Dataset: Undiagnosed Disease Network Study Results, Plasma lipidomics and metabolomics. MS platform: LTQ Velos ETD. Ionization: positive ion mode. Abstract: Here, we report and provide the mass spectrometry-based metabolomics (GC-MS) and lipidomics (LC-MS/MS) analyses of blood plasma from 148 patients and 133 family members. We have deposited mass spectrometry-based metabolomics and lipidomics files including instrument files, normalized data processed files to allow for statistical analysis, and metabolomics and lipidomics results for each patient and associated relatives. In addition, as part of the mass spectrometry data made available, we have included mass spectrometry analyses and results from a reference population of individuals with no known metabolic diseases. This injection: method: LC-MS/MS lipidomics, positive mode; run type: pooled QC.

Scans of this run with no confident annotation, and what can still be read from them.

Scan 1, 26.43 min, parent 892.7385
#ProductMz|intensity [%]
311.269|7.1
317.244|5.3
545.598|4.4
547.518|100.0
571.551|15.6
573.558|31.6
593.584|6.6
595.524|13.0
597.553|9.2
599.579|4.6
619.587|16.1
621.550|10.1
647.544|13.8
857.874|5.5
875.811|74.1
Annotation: Composition C57H98NO6+; not identified further. This scan alone may not settle the call.

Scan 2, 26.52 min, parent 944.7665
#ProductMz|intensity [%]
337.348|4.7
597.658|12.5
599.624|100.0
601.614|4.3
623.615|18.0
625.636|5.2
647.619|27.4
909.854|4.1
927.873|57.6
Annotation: Composition C61H102NO6+; not identified further. This scan alone may not settle the call.

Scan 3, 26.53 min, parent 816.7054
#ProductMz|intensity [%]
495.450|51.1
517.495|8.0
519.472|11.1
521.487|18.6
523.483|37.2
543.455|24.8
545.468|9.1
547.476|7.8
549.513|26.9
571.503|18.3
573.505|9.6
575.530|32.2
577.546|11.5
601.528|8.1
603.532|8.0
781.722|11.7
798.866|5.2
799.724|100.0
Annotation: Ion formula probably C51H94NO6+. This scan alone may not settle the call.

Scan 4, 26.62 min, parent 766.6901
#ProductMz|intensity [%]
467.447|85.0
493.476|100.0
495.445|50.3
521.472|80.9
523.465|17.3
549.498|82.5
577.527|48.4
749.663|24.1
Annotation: Ion formula probably C47H92NO6+. This scan alone may not settle the call.

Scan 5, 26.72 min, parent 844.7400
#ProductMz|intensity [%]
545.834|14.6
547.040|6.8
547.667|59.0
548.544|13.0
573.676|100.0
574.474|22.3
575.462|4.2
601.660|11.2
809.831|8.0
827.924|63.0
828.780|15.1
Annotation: Ion formula probably C53H98NO6+. This scan alone may not settle the call.

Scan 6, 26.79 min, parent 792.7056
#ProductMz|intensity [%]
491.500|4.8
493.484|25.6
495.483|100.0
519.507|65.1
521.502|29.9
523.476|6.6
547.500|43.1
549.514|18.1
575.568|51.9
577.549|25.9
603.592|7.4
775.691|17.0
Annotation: Ion formula probably C49H94NO6+.

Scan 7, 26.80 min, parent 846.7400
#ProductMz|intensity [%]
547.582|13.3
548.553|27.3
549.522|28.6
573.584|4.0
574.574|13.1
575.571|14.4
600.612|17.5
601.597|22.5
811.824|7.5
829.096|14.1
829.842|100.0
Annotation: Ion formula probably C53H98NO6+. The selected precursor is its M+2 isotope peak.

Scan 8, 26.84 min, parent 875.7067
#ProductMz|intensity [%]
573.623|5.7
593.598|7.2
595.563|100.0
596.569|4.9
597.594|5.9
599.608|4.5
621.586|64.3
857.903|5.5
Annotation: Ion formula probably C55H96NaO6+.
Assigned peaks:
  m/z 599.608 C40H80NaO+
  m/z 595.563 C38H75O4+

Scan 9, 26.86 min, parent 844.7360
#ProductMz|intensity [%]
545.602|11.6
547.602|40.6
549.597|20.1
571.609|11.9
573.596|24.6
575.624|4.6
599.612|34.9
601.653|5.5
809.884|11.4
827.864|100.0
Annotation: Ion formula probably C53H98NO6+. (p = 0.81).
Assigned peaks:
  m/z 599.612 C42H79O+
  m/z 573.596 C40H77O+
  m/z 549.597 C38H77O+
  m/z 545.602 C39H77+

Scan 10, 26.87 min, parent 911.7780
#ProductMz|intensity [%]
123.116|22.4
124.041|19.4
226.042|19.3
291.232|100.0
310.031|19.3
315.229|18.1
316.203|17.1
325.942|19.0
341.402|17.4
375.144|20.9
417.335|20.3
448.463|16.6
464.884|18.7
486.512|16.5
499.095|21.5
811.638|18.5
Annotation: Ion formula probably C57H103N2O6+. Another ion of the same compound would help confirm this.

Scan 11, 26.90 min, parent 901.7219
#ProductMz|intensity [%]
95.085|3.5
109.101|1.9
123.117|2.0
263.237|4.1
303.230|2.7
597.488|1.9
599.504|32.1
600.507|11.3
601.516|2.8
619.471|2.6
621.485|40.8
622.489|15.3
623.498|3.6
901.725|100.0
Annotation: Ion formula probably C57H98NaO6+.
Assigned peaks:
  m/z 901.725 C57H98NaO6+ precursor
  m/z 623.498 C39H68NaO4+
  m/z 601.516 C37H70NaO4+
  m/z 599.504 C39H67O4+
  m/z 597.488 C39H65O4+
  m/z 303.230 C18H32NaO2+
  m/z 263.237 C18H31O+
  m/z 123.117 C9H15+
  m/z 109.101 C8H13+
  m/z 95.085 C7H11+

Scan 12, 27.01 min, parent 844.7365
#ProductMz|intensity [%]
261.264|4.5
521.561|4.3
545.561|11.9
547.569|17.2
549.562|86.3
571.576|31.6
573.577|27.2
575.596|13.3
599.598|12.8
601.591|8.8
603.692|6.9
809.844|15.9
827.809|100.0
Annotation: Ion formula probably C53H98NO6+. This scan alone may not settle the call.

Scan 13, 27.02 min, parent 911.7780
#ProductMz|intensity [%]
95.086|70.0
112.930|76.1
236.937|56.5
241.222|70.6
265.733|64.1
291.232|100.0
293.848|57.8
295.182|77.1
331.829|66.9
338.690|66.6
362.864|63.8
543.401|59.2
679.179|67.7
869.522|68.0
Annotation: Ion formula probably C57H103N2O6+. Another ion of the same compound would help confirm this.

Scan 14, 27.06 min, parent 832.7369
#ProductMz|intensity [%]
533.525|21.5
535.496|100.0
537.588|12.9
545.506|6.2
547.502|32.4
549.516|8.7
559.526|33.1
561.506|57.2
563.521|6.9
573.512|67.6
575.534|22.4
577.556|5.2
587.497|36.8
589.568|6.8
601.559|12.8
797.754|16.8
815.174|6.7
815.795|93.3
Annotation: Ion formula probably C52H98NO6+.

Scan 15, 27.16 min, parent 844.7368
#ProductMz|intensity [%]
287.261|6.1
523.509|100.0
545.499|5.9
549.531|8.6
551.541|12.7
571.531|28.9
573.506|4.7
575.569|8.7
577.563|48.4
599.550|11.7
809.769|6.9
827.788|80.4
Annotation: Ion formula probably C53H98NO6+. (p = 0.79).
Assigned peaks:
  m/z 573.506 C34H69O6+
  m/z 571.531 C38H69NO2+•
  m/z 551.541 C39H69N+•
  m/z 523.509 C34H67O3+

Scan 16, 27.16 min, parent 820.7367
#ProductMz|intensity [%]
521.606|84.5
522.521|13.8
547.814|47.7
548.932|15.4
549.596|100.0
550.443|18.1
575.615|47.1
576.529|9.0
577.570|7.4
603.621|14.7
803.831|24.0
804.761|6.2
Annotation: Ion formula probably C51H98NO6+.

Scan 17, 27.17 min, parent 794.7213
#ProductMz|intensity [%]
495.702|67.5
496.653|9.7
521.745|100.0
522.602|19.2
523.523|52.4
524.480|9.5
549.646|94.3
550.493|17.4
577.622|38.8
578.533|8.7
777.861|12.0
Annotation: Ion formula probably C49H96NO6+.

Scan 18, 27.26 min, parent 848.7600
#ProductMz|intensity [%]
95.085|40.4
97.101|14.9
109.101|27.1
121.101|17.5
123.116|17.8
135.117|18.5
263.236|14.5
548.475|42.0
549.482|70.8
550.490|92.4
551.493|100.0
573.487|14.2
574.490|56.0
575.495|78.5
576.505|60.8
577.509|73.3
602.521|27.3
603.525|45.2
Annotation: Composition C53H100NO6+; not identified further. The selected precursor is its M+2 isotope peak.

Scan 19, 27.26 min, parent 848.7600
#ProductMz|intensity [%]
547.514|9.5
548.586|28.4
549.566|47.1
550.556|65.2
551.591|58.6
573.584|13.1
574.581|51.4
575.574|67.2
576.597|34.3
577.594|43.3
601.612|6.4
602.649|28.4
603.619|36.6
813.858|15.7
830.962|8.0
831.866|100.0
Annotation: Ion formula probably C53H100NO6+. The selected precursor is its M+2 isotope peak.

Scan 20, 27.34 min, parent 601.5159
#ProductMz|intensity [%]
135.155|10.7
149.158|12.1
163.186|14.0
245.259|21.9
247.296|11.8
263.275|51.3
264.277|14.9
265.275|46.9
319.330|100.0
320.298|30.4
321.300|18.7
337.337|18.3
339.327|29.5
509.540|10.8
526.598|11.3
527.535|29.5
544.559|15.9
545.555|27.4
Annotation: Ion formula probably C39H69O4+. This scan alone may not settle the call.

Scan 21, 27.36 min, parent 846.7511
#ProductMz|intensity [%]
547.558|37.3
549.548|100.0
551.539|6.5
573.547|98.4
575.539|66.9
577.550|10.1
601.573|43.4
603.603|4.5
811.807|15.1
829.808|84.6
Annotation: Ion formula probably C53H100NO6+. (p = 0.85).
Assigned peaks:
  m/z 601.573 C37H77O5+
  m/z 575.539 C38H71O3+
  m/z 551.539 C36H71O3+

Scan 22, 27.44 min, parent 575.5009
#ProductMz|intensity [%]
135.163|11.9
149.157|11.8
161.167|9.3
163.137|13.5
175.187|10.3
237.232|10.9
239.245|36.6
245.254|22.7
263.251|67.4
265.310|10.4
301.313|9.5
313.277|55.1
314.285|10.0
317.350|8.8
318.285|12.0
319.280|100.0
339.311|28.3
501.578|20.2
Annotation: Composition C37H67O4+; not identified further. This scan alone may not settle the call.

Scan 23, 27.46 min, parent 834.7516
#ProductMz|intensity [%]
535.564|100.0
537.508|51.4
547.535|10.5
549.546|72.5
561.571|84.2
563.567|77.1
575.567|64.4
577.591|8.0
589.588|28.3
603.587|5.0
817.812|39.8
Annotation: Ion formula probably C52H100NO6+. This scan alone may not settle the call.

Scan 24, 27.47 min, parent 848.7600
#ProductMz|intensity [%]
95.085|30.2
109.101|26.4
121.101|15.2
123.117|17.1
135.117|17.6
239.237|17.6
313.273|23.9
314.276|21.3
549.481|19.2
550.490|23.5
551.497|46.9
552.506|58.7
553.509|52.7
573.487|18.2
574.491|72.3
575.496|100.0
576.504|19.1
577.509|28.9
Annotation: Composition C53H100NO6+; not identified further. The selected precursor is its M+2 isotope peak.

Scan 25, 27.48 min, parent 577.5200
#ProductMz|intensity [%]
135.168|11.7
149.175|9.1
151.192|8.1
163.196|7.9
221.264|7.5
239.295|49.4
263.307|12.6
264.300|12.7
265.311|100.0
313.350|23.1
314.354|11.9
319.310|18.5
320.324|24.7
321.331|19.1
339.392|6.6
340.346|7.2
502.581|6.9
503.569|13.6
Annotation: Composition C37H69O4+; not identified further. This scan alone may not settle the call.
